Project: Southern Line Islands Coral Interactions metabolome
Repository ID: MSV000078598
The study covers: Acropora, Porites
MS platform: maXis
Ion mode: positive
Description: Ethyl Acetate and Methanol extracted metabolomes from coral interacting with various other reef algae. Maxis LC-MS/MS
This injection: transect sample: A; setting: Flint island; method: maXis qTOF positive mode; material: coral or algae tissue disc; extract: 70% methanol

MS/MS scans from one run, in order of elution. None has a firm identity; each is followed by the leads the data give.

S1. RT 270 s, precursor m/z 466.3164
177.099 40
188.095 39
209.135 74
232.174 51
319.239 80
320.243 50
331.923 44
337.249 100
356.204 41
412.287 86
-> Ion formula probably C26H44NO6+.

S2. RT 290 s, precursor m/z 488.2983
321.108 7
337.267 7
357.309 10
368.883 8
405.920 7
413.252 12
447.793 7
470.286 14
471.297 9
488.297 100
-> Ion formula probably C26H43NNaO6+. Another ion of the same compound would help confirm this.

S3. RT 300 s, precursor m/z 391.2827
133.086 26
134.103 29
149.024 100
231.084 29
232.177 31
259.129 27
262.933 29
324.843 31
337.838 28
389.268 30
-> Ion formula probably C24H39O4+. This scan alone may not settle the call. Some main peaks are unassigned, so the spectrum may be mixed.

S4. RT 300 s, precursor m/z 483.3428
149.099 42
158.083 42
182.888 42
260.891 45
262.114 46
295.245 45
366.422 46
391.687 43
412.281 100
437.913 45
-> [M+NH4]+ of C26H43NO6; a weak lead is glycocholic acid, CC(CCC(=O)NCC(=O)O)C1CCC2C3C(O)CC4CC(O)CCC4(C)C3CC(O)C12C or something close to it.
Peak assignments: 158.083: C7H12NO3+

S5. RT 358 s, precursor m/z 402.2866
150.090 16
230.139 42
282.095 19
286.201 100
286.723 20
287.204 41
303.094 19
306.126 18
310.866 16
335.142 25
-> Ion formula probably C21H40NO6+. This scan alone may not settle the call. Some main peaks are unassigned, so the spectrum may be mixed.

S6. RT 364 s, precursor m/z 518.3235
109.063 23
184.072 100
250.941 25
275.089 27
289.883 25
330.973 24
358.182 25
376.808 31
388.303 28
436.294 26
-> Ion formula probably C26H49NO7P+.

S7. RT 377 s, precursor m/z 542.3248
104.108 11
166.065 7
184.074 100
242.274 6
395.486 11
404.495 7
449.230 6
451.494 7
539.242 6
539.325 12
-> Probably LPC 20:5, C28H48NO7P, as [M+H]+.
Peak assignments: 166.065: C12H8N+; 104.108: C5H14NO+

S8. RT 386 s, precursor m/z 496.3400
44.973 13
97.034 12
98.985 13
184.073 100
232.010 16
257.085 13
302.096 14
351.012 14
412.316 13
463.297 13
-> Ion formula probably C24H51NO7P+.

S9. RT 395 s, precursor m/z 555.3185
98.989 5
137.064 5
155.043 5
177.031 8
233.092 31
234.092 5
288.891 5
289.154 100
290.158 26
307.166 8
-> Composition C24H54NaO8P2+; not identified further. This scan alone may not settle the call.

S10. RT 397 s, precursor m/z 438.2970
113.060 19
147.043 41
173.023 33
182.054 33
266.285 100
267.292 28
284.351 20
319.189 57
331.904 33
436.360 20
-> Ion formula probably C21H45NO6P+. This scan alone may not settle the call.

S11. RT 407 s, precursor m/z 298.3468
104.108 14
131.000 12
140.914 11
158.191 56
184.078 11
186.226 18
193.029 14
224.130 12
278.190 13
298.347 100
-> Ion formula probably C20H44N+. Some main peaks are unassigned, so the spectrum may be mixed.

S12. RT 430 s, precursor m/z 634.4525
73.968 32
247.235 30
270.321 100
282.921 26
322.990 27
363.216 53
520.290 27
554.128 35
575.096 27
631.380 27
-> Ion formula probably C33H64NO10+. This scan alone may not settle the call. Some main peaks are unassigned, so the spectrum may be mixed.

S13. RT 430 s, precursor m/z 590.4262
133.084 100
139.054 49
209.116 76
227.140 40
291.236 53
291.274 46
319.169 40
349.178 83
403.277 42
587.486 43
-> Ion formula probably C31H60NO9+. This scan alone may not settle the call. Some main peaks are unassigned, so the spectrum may be mixed.

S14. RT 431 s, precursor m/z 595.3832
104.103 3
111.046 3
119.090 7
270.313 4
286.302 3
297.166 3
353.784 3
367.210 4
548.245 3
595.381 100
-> Ion formula probably C31H56NaO9+. Another ion of the same compound would help confirm this.

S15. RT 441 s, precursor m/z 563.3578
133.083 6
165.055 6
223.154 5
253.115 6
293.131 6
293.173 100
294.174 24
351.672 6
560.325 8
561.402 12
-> Ion formula probably C30H52NaO8+. This scan alone may not settle the call.
Peak assignments: 223.154: C10H23O5+; 165.055: C9H9O3+

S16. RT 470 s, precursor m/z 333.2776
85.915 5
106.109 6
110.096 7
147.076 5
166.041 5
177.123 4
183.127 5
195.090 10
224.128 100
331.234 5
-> Ion formula probably C20H38NaO2+. Another ion of the same compound would help confirm this. Some main peaks are unassigned, so the spectrum may be mixed.

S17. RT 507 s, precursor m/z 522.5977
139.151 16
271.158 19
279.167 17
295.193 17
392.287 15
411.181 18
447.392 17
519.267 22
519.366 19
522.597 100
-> Ion formula probably C36H76N+. Some main peaks are unassigned, so the spectrum may be mixed.

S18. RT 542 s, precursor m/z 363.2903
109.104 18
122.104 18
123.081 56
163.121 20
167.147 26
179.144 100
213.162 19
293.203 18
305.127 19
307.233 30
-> Ion formula probably C23H39O3+. Some main peaks are unassigned, so the spectrum may be mixed.

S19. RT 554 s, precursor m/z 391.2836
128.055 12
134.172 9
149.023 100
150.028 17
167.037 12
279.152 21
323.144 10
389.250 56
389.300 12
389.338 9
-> Ion formula probably C24H39O4+.

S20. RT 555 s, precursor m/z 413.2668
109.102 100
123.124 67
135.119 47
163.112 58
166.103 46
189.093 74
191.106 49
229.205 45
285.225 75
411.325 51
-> Ion formula probably C24H38NaO4+. This scan alone may not settle the call. Some main peaks are unassigned, so the spectrum may be mixed.

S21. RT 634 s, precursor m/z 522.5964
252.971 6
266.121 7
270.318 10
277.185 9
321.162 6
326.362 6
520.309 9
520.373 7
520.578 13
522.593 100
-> Ion formula probably C36H76N+.

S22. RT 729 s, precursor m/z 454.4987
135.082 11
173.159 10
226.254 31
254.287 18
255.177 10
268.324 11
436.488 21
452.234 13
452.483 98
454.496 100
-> Ion formula probably C30H64NO+.

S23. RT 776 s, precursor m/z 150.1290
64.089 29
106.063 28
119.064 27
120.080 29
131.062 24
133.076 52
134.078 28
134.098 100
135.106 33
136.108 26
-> Ion formula probably C10H16N+. This scan alone may not settle the call. Some main peaks are unassigned, so the spectrum may be mixed.

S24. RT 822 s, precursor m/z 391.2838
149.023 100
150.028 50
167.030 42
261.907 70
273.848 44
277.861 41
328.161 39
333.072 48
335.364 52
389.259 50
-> Ion formula probably C24H39O4+. Some main peaks are unassigned, so the spectrum may be mixed.
